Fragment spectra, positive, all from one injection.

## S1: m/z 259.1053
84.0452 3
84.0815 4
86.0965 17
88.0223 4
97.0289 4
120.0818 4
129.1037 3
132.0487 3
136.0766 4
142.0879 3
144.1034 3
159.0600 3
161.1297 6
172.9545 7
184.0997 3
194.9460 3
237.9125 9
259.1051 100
Composition C12H16N2NaO3+; not identified further. This ion alone may not settle the call. RT = 91 s

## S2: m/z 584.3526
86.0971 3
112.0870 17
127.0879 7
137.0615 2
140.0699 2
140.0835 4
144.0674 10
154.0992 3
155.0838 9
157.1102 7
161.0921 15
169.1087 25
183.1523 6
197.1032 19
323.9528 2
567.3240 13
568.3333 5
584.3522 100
Losses from the precursor: NH3 to 567.3240. Small ions: 86.0971 C5H12N+. No formula scored well. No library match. RT = 91 s

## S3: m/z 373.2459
84.0445 16 C4H6NO+
85.0294 3
86.0965 68 C5H12N+
87.1004 3
101.0710 7 C4H9N2O+
116.0721 5
127.0390 42 C6H7O3+
134.0826 3
144.0655 78 C6H10NO3+
145.0691 6
161.0921 100 C6H13N2O3+
162.0957 8
185.1649 24 C10H21N2O+
199.1839 4
203.1396 6 C9H19N2O3+
211.1224 4
213.1629 4
260.1651 4 C16H22NO2+
C17H33N4O5+; most likely C17H32N4O5 as [M+H]+. No structure assigned. (p = 0.80). RT = 92 s

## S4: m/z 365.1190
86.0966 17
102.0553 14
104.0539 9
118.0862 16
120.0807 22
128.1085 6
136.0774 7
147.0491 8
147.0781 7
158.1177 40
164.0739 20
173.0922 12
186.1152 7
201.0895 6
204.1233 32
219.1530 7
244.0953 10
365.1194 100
Small ions: 120.0807 C8H10N+, 118.0862 C5H12NO2+, 102.0553 C4H8NO2+, 86.0966 C5H12N+. Possible markers: 120.0807 (phenylalanine immonium), 86.0966 (leucine or isoleucine immonium). No formula scored well. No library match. RT = 92 s

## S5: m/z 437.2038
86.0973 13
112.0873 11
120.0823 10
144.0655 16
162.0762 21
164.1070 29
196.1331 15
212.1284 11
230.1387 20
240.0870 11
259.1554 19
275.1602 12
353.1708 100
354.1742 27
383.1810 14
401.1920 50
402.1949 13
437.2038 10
Small ions: 144.0655 C6H10NO3+, 86.0973 C5H12N+. No formula scored well. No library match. RT = 93 s

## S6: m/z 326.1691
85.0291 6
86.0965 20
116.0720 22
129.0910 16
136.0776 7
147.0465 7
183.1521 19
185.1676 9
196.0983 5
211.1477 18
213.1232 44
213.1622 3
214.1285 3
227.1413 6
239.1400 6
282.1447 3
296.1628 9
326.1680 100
Small ions: 86.0965 C5H12N+, 85.0291 C4H5O2+. Possible markers: 86.0965 (leucine or isoleucine immonium). No formula scored well. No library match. RT = 94 s

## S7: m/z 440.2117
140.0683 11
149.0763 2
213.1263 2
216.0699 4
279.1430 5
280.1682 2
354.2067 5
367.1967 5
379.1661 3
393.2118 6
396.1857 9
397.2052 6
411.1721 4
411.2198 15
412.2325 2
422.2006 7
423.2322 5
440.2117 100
Losses from the precursor: H2O to 422.2006, HNCO to 397.2052. No formula scored well. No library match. RT = 95 s

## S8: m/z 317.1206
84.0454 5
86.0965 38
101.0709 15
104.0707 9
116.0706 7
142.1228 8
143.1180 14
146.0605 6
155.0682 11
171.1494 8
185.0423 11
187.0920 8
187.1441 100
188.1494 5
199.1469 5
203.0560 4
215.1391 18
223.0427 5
Losses from the precursor: C6H10O5 to 155.0682. Small ions: 116.0706 C5H10NO2+, 104.0707 C4H10NO2+, 101.0709 C4H9N2O+, 86.0965 C5H12N+. Possible markers: 86.0965 (leucine or isoleucine immonium). Formula candidates: C10H17N6O6+ (score 0.10, explains 85%). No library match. RT = 95 s

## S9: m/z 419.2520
86.0965 17 C5H12N+
87.0554 7 C3H7N2O+
107.0492 11 C7H7O+
114.0916 5 C6H12NO+
116.0707 10 C5H10NO2+
134.0811 64 C5H12NO3+
144.0674 10 C9H8N2+•
159.1129 100 C7H15N2O2+
160.1165 9
172.0721 5 C6H10N3O3+
187.1077 81 C8H15N2O3+
188.1113 8
209.0843 10
215.1392 19 C10H19N2O3+
233.1496 43 C10H21N2O4+
234.1527 6
241.1549 8 C12H21N2O3+
286.1760 13 C13H24N3O4+
Tentative composition C18H35N4O7+. (p = 0.74). RT = 96 s

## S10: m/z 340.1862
84.0815 4 C5H10N+
85.0285 7 C4H5O2+
97.0296 4 C5H5O2+
117.0911 33 C6H13O2+
120.0820 5 C8H10N+
127.0408 4
147.0452 3 C9H7O2+
177.0568 5
180.1044 6
239.1367 43 C10H20N2NaO3+
240.1438 6
258.1122 6
296.1261 3
296.1575 66 C12H23N3NaO4+
297.1602 11
306.1328 28
324.1442 16
340.1847 100 C14H27N3NaO5+ precursor
C14H27N3NaO5+; most likely C14H27N3O5 as [M+Na]+. No structure assigned. This ion alone may not settle the call. (p = 0.87). RT = 96 s

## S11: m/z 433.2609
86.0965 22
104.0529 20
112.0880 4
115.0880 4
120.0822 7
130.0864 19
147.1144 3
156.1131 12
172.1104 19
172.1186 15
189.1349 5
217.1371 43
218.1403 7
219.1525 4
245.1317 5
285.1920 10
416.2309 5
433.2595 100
Small ions: 172.1186 C6H14N5O+, 86.0965 C5H12N+. Possible markers: 86.0965 (leucine or isoleucine immonium). No formula scored well. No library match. RT = 98 s

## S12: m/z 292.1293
86.0965 11 C5H12N+
115.0516 10
120.0821 5
130.0653 7 C9H8N+
132.0808 11 C9H10N+
144.0828 4
146.0601 16 C9H8NO+
159.0923 7 C10H11N2+
187.0879 6 C11H11N2O+
188.0707 100 C11H10NO2+
189.0742 14
205.0972 48 C11H13N2O2+
206.1037 7
228.9171 5
245.0950 5
246.1273 11
274.1233 4
292.1286 17 C14H18N3O4+ precursor
Likely NC(CO)C(=O)NC(Cc1c[nH]c2ccccc12)C(=O)O or a close isomer (C14H17N3O4, [M+H]+). (p = 0.71). RT = 98 s.
Possible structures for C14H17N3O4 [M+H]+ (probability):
NC(CO)C(=O)NC(Cc1c[nH]c2ccccc12)C(=O)O: 0.71
not listed: 0.29

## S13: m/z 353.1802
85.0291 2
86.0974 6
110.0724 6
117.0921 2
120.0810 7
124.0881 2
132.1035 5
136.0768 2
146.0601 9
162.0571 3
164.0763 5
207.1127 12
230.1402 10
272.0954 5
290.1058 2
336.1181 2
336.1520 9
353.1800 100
Small ions: 136.0768 C8H10NO+, 120.0810 C8H10N+, 117.0921 C6H13O2+, 86.0974 C5H12N+, 85.0291 C4H5O2+. Possible markers: 136.0768 (tyrosine immonium), 120.0810 (phenylalanine immonium), 86.0974 (leucine or isoleucine immonium). Formula candidates: C14H26N4NaO5+ (score 0.10, explains 73%). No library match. RT = 98 s

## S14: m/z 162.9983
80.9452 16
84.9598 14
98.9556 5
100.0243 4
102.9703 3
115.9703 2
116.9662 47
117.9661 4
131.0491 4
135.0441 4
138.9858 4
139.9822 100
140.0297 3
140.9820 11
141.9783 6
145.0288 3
Likely inorganic or metal-containing ion. (p = 0.80). RT = 99 s

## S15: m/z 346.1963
83.0605 9 C4H7N2+
84.0445 22 C4H6NO+
86.0965 100 C5H12N+
102.0549 10 C4H8NO2+
104.0706 49 C4H10NO2+
129.0658 12 C5H9N2O2+
144.0656 36 C6H10NO3+
148.0394 46 C8H6NO2+
149.0431 14
157.1337 62 C8H17N2O+
162.0762 63 C6H12NO4+
166.0499 18 C8H8NO3+
185.1286 10 C9H17N2O2+
196.1446 33 C10H18N3O+
197.1288 35 C10H17N2O2+
214.1547 10 C10H20N3O2+
215.1391 21 C10H19N2O3+
224.1396 12 C11H18N3O2+
C15H28N3O6+; most likely C15H27N3O6 as [M+H]+. No structure assigned. (p = 0.90). RT = 99 s

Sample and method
Species: Zea mays
Acquired on: Q-Exactive
Study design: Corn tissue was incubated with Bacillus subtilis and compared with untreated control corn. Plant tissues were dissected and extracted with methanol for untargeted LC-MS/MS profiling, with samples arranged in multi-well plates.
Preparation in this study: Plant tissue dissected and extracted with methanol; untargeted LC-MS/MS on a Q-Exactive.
Material: corn plant tissue
Treatment: untreated control
Extract: methanol
Project: Corn-Bacillus Interaction V
Keywords: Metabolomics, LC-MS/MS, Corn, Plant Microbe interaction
